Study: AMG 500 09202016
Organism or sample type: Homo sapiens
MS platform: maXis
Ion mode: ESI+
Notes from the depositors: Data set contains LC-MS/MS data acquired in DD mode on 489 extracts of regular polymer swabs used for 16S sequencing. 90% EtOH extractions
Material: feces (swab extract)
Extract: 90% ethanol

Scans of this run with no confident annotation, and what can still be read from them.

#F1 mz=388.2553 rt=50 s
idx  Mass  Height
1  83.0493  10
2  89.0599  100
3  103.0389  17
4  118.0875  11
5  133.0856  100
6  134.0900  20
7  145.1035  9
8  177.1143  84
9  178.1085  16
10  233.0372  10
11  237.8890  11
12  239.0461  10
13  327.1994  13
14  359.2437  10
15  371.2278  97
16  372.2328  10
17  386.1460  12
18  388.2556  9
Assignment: [M+NH4]+ of C16H34O9, probably Octaethylene glycol, OCCOCCOCCOCCOCCOCCOCCOCCO. Confidence 0.83.
Peak assignments: 83.0493 = C5H7O+; 89.0599 = C4H9O2+ (piece *CCOCCO); 103.0389 = C4H7O3+; 133.0856 = C6H13O3+ (piece *CCOCCOCCO); 178.1085 = C7H16NO4+; 371.2278 = C16H35O9+ (NH3 lost); 388.2556 = precursor
Candidates for C16H34O9 [M+NH4]+, with the chance of each: Octaethylene glycol, OCCOCCOCCOCCOCCOCCOCCOCCO: 83%; not listed: 17%

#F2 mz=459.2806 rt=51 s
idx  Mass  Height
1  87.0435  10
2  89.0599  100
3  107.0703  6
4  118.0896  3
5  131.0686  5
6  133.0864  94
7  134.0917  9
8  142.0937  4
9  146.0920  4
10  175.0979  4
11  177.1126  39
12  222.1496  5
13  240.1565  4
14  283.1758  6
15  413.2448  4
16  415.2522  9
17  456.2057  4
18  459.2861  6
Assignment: [M+H]+ of C20H42O11, probably decaethylene glycol, OCCOCCOCCOCCOCCOCCOCCOCCOCCOCCO. Likely class: Organooxygen compounds. Confidence 0.87.
Peak assignments: 87.0435 = C4H7O2+; 89.0599 = C4H9O2+ (piece *CCOCCO); 107.0703 = C4H11O3+ (piece *OCCOCCO); 133.0864 = C6H13O3+ (piece *CCOCCOCCO); 175.0979 = C8H15O4+; 177.1126 = C8H17O4+ (piece *CCOCCOCCOCCO); 283.1758 = C12H27O7+ (piece *OCCOCCOCCOCCOCCOCCO); 459.2861 = precursor
Candidates for C20H42O11 [M+H]+, with the chance of each: decaethylene glycol, OCCOCCOCCOCCOCCOCCOCCOCCOCCOCCO: 87%; not listed: 13%

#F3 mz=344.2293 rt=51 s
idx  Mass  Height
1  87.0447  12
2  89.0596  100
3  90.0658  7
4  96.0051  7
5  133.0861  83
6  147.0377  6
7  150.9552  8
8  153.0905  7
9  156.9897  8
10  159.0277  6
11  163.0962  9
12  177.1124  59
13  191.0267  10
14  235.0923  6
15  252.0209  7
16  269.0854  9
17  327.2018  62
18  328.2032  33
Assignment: [M+NH4]+ of C14H30O8; best candidate, uncertain: heptaethylene glycol, OCCOCCOCCOCCOCCOCCOCCO. A better scan would help confirm this. Confidence 0.53.
Peak assignments: 87.0447 = C4H7O2+; 89.0596 = C4H9O2+; 133.0861 = C6H13O3+; 177.1124 = C8H17O4+; 327.2018 = C14H31O8+ (NH3 lost)
Candidates for C14H30O8 [M+NH4]+, with the chance of each: heptaethylene glycol, OCCOCCOCCOCCOCCOCCOCCO: 53%; not listed: 47%

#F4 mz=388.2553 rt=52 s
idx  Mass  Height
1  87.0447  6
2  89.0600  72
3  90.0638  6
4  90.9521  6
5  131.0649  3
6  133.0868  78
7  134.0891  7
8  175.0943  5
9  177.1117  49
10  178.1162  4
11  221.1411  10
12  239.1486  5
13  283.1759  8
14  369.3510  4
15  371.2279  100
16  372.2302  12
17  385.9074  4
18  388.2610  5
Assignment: [M+NH4]+ of C16H34O9, probably Octaethylene glycol, OCCOCCOCCOCCOCCOCCOCCOCCO. A better scan would help confirm this. Confidence 0.77.
Peak assignments: 87.0447 = C4H7O2+; 89.0600 = C4H9O2+ (piece *CCOCCO); 133.0868 = C6H13O3+ (piece *CCOCCOCCO); 283.1759 = C12H27O7+ (piece *OCCOCCOCCOCCOCCOCCO); 371.2279 = C16H35O9+ (NH3 lost)
Candidates for C16H34O9 [M+NH4]+, with the chance of each: Octaethylene glycol, OCCOCCOCCOCCOCCOCCOCCOCCO: 77%; not listed: 23%

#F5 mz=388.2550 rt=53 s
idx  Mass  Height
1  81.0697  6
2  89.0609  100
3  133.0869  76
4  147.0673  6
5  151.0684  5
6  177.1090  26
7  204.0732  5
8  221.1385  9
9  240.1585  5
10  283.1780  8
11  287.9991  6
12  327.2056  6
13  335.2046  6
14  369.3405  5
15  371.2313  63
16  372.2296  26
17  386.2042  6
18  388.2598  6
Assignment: [M+Na]+ of C20H35N3O3, probably CCOC(=O)N1CCCC(N2CCC(C(=O)NC3(C)CCC3)CC2)CC1. A better scan would help confirm this. Confidence 0.77.
Peak assignments: 81.0697 = C6H9+; 240.1585 = C11H23NNaO3+; 283.1780 = C16H24N2NaO+; 327.2056 = C18H28N2NaO2+ (C2H7NO lost); 371.2313 = C20H32N2NaO3+ (NH3 lost); 372.2296 = C19H31N3NaO3+ (CH4 lost); 388.2598 = precursor
Candidates for C20H35N3O3 [M+Na]+, with the chance of each: CCOC(=O)N1CCCC(N2CCC(C(=O)NC3(C)CCC3)CC2)CC1: 77%; not listed: 23%

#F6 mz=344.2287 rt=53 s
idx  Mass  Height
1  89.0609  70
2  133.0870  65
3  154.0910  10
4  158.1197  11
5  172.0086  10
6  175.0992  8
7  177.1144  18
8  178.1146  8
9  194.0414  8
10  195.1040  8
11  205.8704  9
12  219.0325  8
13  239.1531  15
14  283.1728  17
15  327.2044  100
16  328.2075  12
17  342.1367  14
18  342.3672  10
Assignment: [M+NH4]+ of C14H30O8; best candidate, uncertain: heptaethylene glycol, OCCOCCOCCOCCOCCOCCOCCO. Confidence 0.58.
Peak assignments: 89.0609 = C4H9O2+; 133.0870 = C6H13O3+; 239.1531 = C13H21NO3+•; 327.2044 = C14H31O8+ (NH3 lost)
Candidates for C14H30O8 [M+NH4]+, with the chance of each: heptaethylene glycol, OCCOCCOCCOCCOCCOCCOCCO: 58%; not listed: 42%

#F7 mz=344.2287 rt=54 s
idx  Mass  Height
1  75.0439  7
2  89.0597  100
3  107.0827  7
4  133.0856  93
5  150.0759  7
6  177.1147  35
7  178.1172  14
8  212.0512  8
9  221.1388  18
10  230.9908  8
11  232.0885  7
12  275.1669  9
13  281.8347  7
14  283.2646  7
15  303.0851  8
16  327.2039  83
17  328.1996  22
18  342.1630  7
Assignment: Composition C14H34NO8+; not identified further. A better scan would help confirm this. Confidence 0.96.
Peak assignments: 75.0439 = C3H7O2+; 89.0597 = C4H9O2+; 150.0759 = C5H12NO4+; 177.1147 = C11H15NO+•; 327.2039 = C14H31O8+ (NH3 lost); 328.1996 = C13H30NO8+ (CH4 lost)

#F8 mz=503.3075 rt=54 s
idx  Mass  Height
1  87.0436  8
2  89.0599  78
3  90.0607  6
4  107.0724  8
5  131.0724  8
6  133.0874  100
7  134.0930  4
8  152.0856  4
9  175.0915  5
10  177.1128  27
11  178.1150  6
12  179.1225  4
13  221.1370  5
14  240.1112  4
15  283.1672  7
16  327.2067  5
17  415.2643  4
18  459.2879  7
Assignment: [M+H]+ of C22H46O12, probably undecaethylene glycol, OCCOCCOCCOCCOCCOCCOCCOCCOCCOCCOCCO. Likely class: Organooxygen compounds. A better scan would help confirm this. Confidence 0.79.
Peak assignments: 87.0436 = C4H7O2+; 89.0599 = C4H9O2+ (piece *CCOCCO); 133.0874 = C6H13O3+ (piece *CCOCCOCCO); 177.1128 = C8H17O4+ (piece *CCOCCOCCOCCO)
Candidates for C22H46O12 [M+H]+, with the chance of each: undecaethylene glycol, OCCOCCOCCOCCOCCOCCOCCOCCOCCOCCOCCO: 79%; not listed: 21%

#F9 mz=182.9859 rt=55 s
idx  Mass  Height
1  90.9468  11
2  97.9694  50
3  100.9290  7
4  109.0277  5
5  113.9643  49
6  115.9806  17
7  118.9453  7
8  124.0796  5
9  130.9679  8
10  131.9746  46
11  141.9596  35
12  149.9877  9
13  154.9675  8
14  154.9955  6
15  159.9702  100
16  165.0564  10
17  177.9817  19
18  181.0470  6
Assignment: Reads as inorganic or metal-containing ion. Confidence 0.80.

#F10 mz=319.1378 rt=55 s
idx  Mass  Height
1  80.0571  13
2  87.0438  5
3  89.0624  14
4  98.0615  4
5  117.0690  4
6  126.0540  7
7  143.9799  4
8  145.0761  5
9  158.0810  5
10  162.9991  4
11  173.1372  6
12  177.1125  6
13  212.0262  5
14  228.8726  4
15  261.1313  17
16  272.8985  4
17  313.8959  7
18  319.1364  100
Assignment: Fragments with one fitting formula: 145.0761 C9H9N2+, 98.0615 C5H8NO+, 87.0438 C4H7O2+. No formula scored well. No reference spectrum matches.

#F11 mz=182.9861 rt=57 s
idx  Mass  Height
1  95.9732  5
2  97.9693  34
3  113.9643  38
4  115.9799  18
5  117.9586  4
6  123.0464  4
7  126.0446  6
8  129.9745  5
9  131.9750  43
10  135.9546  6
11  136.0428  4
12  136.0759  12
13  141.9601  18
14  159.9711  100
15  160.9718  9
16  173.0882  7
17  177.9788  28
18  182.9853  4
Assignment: Reads as inorganic or metal-containing ion. Confidence 0.80.

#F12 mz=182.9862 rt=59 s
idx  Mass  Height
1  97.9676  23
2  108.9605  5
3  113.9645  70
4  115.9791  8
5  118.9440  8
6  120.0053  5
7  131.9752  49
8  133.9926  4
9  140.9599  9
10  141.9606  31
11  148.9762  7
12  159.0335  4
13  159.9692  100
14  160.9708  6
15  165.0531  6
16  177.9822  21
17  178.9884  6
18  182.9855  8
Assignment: Reads as inorganic or metal-containing ion. Confidence 0.80.

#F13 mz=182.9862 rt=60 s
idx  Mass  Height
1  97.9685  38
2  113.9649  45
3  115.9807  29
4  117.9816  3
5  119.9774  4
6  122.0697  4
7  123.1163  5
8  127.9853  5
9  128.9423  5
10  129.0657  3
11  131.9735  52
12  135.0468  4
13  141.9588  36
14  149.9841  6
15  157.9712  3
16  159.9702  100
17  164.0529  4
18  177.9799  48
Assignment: Reads as inorganic or metal-containing ion. Confidence 0.80.

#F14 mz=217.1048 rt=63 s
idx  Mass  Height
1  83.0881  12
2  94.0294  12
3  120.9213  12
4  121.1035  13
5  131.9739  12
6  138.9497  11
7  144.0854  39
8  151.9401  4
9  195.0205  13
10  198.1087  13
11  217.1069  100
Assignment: Ion formula probably C9H14N4NaO+. A better scan would help confirm this.

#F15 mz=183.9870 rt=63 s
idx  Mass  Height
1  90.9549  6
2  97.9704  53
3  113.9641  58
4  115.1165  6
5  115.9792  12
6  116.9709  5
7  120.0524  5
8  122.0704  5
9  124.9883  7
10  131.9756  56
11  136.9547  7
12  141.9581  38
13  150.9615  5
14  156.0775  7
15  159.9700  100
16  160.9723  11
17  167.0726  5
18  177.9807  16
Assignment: Reads as inorganic or metal-containing ion. Confidence 0.80.

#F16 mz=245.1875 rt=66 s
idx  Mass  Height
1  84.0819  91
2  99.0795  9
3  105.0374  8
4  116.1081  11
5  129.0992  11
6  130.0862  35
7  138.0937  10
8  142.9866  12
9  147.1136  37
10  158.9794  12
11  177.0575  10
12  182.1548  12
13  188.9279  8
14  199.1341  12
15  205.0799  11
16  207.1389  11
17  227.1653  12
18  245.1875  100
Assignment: Likely formula C12H24N2O3 ([M+H]+, ion C12H25N2O3+). A better scan would help confirm this. Confidence 0.72.
Peak assignments: 84.0819 = C5H10N+; 116.1081 = C6H14NO+; 130.0862 = C6H12NO2+; 147.1136 = C6H15N2O2+ (C6H10O lost); 182.1548 = C11H20NO+ (CH5NO2 lost); 199.1341 = C11H19O3+ (CH6N2 lost); 245.1875 = precursor
Candidates for C12H24N2O3 [M+H]+, with the chance of each: Leucylleucine, CC(C)CC(N)C(=O)NC(CC(C)C)C(=O)O: 17%; H-Leu-Ile-OH, CCC(C)C(NC(=O)C(N)CC(C)C)C(=O)O: 5%; not listed: 78%

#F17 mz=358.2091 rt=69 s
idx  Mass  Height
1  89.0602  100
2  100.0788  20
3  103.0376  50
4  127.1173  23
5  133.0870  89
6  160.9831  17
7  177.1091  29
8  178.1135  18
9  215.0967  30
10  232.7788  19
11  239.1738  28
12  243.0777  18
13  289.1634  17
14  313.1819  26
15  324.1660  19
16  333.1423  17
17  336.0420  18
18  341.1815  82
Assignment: Ion formula probably C18H29N3NaO3+.

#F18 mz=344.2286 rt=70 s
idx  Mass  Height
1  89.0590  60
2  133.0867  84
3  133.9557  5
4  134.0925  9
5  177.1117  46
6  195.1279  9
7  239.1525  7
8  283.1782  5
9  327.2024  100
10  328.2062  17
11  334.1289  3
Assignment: [M+NH4]+ of C14H30O8, probably heptaethylene glycol, OCCOCCOCCOCCOCCOCCOCCO. Likely class: Organooxygen compounds. A better scan would help confirm this. Confidence 0.89.
Peak assignments: 133.0867 = C6H13O3+ (piece *CCOCCOCCO); 283.1782 = C12H27O7+ (piece *OCCOCCOCCOCCOCCOCCO); 327.2024 = C14H31O8+ (NH3 lost)
Candidates for C14H30O8 [M+NH4]+, with the chance of each: heptaethylene glycol, OCCOCCOCCOCCOCCOCCOCCO: 89%; not listed: 11%

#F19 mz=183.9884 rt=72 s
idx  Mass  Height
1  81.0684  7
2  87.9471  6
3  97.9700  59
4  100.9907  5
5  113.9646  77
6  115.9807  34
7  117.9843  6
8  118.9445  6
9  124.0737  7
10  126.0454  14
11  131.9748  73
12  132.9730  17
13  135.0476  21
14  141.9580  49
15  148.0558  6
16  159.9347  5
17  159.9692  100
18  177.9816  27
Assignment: Reads as inorganic or metal-containing ion. Confidence 0.80.

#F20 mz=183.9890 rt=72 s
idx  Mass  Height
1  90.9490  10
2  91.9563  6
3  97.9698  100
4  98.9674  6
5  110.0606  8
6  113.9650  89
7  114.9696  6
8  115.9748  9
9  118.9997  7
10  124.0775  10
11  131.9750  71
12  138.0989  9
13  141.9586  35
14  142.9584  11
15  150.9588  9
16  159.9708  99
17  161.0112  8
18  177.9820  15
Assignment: Reads as inorganic or metal-containing ion. Confidence 0.80.

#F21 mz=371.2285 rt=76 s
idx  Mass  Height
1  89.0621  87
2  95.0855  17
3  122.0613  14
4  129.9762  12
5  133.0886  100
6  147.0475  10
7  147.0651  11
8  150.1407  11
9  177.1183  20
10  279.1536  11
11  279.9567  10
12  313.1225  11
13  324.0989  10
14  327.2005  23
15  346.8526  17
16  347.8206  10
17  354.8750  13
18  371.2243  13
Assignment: Ion formula probably C16H35O9+. Much of the strong signal is not assigned to this ion.

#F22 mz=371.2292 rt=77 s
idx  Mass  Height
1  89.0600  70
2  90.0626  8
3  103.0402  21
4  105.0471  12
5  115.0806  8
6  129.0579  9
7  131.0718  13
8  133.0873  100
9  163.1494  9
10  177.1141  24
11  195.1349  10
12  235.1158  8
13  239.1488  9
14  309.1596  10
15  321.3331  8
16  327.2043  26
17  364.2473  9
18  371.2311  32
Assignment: Ion formula probably C16H35O9+. A better scan would help confirm this. Confidence 0.75.
Peak assignments: 89.0600 = C4H9O2+; 103.0402 = C4H7O3+; 131.0718 = C6H11O3+; 133.0873 = C6H13O3+; 163.1494 = C12H19+; 177.1141 = C8H17O4+; 239.1488 = C10H23O6+; 327.2043 = C14H31O8+ (C2H4O lost); 371.2311 = precursor

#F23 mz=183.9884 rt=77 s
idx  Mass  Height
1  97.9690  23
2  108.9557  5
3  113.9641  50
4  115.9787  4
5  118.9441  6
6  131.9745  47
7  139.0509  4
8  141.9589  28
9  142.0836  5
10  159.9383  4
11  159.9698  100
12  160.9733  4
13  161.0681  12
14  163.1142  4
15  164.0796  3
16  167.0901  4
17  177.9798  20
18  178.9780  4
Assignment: Reads as inorganic or metal-containing ion. Confidence 0.80.

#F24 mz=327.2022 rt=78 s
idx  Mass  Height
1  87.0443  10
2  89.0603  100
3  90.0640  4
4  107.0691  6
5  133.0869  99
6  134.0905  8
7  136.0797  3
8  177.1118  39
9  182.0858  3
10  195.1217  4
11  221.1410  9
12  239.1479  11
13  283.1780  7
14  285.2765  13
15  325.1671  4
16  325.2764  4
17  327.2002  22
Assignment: [M+H]+ of C14H30O8; best candidate, uncertain: heptaethylene glycol, OCCOCCOCCOCCOCCOCCOCCO. A better scan would help confirm this. Confidence 0.52.
Peak assignments: 87.0443 = C4H7O2+; 89.0603 = C4H9O2+; 133.0869 = C6H13O3+; 221.1410 = C10H21O5+; 283.1780 = C12H27O7+ (C2H4O lost); 327.2002 = precursor
Candidates for C14H30O8 [M+H]+, with the chance of each: heptaethylene glycol, OCCOCCOCCOCCOCCOCCOCCO: 52%; not listed: 48%

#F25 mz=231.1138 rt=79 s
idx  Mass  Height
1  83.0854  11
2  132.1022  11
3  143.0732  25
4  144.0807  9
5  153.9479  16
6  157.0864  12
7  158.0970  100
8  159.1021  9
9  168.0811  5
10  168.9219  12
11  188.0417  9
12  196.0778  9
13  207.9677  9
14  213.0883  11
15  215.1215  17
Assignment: Likely formula C13H14N2O2 ([M+H]+, ion C13H15N2O2+). Confidence 0.71.
Peak assignments: 83.0854 = C6H11+; 143.0732 = C10H9N+•; 144.0807 = C10H10N+ (C3H5NO2 lost); 158.0970 = C11H12N+ (C2H3NO2 lost); 168.0811 = C12H10N+ (CH5NO2 lost); 196.0778 = C13H10NO+ (H2O + NH3 lost)
